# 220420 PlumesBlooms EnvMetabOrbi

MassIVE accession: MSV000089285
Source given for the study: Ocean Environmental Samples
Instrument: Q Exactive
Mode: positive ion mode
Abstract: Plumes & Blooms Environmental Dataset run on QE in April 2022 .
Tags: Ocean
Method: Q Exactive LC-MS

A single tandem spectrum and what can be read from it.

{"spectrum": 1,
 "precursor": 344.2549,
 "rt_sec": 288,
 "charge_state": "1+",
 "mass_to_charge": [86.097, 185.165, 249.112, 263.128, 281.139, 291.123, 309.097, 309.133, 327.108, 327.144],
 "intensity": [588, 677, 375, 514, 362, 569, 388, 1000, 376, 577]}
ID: By mass alone: 86.097 C5H12N+. Commonly read as 86.097 (leucine or isoleucine immonium), though other structures fit.
